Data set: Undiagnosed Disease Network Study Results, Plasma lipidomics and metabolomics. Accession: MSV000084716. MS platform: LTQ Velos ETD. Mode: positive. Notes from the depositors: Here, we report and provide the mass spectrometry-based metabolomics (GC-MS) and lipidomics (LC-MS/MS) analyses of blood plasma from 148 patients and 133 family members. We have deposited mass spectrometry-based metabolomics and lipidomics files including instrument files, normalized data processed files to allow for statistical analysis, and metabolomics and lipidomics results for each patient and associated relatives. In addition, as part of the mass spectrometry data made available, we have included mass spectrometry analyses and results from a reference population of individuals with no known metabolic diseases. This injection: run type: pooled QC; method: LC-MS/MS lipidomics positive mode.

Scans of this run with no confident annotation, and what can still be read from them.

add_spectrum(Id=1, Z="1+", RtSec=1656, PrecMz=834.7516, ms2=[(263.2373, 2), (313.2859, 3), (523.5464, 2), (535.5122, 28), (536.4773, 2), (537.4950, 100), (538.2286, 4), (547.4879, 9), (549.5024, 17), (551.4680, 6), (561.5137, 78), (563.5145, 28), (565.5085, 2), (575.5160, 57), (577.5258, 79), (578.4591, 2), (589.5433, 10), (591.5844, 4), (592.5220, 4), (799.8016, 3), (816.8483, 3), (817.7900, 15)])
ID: The ion is C52H100NO6+.

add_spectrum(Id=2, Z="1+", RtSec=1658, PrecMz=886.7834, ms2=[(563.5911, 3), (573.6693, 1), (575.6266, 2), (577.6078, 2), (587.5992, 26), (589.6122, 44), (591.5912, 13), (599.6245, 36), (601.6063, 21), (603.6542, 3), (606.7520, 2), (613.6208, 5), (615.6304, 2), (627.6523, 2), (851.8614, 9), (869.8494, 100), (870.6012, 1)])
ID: The ion is C56H104NO6+. A better scan would help confirm this.

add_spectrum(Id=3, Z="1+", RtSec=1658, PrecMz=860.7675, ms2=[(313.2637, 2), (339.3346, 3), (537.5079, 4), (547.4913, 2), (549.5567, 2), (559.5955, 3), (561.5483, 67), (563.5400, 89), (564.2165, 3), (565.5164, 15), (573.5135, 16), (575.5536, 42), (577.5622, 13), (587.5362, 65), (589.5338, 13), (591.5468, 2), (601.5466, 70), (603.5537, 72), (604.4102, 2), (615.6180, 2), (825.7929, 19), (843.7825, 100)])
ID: Tentative composition C54H102NO6+.

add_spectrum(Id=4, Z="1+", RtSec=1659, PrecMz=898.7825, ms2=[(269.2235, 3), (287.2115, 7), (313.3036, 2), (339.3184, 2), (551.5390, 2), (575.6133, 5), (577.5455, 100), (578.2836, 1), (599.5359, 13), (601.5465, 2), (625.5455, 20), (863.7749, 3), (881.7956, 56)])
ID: Tentative composition C57H104NO6+.

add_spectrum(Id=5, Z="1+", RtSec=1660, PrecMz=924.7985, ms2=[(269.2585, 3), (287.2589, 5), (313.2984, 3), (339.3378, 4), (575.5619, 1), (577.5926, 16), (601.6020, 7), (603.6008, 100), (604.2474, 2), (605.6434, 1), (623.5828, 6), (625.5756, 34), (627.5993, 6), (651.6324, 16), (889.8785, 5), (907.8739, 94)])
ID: Tentative composition C59H106NO6+.

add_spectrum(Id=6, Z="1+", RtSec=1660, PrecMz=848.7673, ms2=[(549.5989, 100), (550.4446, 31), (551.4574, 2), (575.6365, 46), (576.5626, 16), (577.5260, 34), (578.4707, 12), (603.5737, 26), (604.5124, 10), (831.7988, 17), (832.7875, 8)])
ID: Tentative composition C53H102NO6+.

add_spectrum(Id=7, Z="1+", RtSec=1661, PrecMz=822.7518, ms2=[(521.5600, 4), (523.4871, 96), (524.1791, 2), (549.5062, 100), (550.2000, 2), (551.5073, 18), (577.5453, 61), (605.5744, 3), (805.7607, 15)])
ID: Tentative composition C51H100NO6+.

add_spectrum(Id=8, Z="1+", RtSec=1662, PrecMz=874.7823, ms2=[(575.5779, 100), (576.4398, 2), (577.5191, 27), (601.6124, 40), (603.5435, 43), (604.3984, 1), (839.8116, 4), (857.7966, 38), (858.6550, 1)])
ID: The ion is C55H104NO6+.

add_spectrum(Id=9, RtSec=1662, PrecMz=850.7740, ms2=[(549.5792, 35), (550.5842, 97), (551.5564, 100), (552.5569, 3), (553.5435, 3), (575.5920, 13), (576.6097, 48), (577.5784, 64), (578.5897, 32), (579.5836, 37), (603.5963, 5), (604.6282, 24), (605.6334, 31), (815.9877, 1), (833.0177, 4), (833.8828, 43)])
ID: Tentative composition C53H102NO6+. What was isolated is the M+2 isotope of that ion.

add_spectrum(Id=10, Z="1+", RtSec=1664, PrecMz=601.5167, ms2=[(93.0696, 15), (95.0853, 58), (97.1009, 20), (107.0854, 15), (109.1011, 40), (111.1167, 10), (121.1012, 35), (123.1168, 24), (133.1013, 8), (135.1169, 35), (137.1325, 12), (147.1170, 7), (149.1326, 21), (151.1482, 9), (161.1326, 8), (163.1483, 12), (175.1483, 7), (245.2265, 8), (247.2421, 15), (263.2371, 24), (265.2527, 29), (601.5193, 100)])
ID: Tentative composition C39H69O4+. Estimated probability 0.85.
Peak assignments: 601.5193: precursor; 265.2527: C18H33O+; 263.2371: C18H31O+; 247.2421: C18H31+; 245.2265: C18H29+; 175.1483: C13H19+; 163.1483: C12H19+; 161.1326: C12H17+; 151.1482: C11H19+; 149.1326: C11H17+; 147.1170: C11H15+; 137.1325: C10H17+; 135.1169: C10H15+; 133.1013: C10H13+; 123.1168: C9H15+; 121.1012: C9H13+; 111.1167: C8H15+; 109.1011: C8H13+; 107.0854: C8H11+; 97.1009: C7H13+; 95.0853: C7H11+; 93.0696: C7H9+

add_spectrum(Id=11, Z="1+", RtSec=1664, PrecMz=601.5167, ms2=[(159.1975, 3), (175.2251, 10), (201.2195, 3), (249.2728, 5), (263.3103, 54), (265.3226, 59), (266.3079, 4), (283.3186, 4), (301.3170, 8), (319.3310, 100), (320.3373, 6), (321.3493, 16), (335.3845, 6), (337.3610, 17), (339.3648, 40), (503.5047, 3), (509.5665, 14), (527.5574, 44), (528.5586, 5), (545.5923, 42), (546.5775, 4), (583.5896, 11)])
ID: Tentative composition C39H69O4+. A better scan would help confirm this.

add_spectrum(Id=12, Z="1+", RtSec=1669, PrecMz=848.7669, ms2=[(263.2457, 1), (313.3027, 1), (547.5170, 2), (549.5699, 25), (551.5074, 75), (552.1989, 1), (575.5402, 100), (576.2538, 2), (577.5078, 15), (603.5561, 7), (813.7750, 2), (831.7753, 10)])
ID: Likely formula C53H98O6 ([M+NH4]+, ion C53H102NO6+). Estimated probability 0.75.
Peak assignments: 603.5561: C36H75O6+; 577.5078: C36H67NO4+•; 575.5402: C38H71O3+

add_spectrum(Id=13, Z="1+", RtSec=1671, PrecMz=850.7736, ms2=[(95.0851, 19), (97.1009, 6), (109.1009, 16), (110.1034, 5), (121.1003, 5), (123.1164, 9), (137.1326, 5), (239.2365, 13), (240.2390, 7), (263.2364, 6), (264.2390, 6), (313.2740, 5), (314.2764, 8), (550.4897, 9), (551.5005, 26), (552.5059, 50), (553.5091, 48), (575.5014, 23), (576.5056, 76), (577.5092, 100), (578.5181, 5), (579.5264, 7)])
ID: The ion is C53H102NO6+. What was isolated is the M+2 isotope of that ion.

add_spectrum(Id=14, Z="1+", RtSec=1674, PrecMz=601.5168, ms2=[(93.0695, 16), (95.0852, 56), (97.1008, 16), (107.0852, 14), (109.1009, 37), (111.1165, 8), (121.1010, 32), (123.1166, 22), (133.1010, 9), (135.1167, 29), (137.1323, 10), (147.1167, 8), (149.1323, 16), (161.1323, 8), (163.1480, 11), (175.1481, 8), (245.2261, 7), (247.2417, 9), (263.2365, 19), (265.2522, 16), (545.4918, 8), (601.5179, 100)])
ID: Tentative composition C39H69O4+. Estimated probability 0.85.
Peak assignments: 601.5179: precursor; 545.4918: C36H65O3+; 265.2522: C18H33O+; 263.2365: C18H31O+; 247.2417: C18H31+; 245.2261: C18H29+; 175.1481: C13H19+; 163.1480: C12H19+; 161.1323: C12H17+; 149.1323: C11H17+; 147.1167: C11H15+; 137.1323: C10H17+; 135.1167: C10H15+; 133.1010: C10H13+; 123.1166: C9H15+; 121.1010: C9H13+; 111.1165: C8H15+; 109.1009: C8H13+; 107.0852: C8H11+; 97.1008: C7H13+; 95.0852: C7H11+; 93.0695: C7H9+

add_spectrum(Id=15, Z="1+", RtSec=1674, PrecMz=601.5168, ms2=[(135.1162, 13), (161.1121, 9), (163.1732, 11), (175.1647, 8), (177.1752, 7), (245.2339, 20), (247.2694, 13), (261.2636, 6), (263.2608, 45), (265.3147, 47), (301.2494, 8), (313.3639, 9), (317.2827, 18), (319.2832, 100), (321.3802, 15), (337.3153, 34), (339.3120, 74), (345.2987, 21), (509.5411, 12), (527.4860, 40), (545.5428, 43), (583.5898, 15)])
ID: Tentative composition C39H69O4+.

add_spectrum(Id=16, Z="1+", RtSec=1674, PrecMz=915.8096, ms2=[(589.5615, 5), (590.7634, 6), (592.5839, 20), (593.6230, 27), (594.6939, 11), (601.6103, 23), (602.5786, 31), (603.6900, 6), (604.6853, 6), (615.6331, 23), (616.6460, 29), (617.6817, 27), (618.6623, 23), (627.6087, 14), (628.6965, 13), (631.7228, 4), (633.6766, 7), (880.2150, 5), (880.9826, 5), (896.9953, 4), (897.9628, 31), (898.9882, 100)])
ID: Tentative composition C57H107N2O6+. This ion alone may not settle the call.

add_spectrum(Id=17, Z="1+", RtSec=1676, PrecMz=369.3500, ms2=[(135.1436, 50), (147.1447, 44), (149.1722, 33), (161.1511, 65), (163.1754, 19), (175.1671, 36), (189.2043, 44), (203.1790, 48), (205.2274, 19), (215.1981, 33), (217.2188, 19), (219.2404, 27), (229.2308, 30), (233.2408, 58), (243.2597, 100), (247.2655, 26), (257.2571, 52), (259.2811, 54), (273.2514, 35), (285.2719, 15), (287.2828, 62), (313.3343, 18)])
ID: Tentative composition C27H45+. A better scan would help confirm this. Some main peaks are unassigned, so the spectrum may be mixed.

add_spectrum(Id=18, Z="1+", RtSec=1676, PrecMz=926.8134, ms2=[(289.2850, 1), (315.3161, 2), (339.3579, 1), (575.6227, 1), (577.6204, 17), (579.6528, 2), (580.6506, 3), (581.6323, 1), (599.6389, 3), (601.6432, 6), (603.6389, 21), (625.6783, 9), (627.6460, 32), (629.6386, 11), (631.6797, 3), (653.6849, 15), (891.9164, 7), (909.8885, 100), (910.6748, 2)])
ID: Tentative composition C59H108NO6+. A better scan would help confirm this. Some main peaks are unassigned, so the spectrum may be mixed.

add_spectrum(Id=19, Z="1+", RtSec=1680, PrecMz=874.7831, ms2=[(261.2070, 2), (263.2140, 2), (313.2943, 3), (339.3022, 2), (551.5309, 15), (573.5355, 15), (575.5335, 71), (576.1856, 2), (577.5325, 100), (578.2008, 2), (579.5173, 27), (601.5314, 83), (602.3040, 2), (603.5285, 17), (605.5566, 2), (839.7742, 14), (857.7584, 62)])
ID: The ion is C55H104NO6+. A better scan would help confirm this.

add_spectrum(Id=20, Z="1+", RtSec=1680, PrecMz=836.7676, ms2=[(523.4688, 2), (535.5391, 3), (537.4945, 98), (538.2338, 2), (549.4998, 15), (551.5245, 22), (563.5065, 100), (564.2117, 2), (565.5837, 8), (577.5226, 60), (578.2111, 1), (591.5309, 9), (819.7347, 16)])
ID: Tentative composition C52H102NO6+. A better scan would help confirm this.

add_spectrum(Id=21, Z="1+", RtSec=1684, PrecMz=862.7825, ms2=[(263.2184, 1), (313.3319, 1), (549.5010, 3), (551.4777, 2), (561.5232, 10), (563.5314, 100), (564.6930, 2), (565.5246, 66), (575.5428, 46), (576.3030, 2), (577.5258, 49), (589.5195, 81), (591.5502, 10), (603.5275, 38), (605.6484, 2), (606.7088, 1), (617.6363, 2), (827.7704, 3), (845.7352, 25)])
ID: The ion is C54H104NO6+. A better scan would help confirm this.

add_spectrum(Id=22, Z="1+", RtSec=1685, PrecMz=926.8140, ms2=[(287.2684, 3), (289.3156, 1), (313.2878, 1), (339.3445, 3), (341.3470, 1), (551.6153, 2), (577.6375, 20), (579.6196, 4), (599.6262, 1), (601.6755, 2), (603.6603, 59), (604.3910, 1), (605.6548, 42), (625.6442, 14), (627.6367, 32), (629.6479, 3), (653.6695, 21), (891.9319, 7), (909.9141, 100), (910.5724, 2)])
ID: Tentative composition C59H108NO6+.
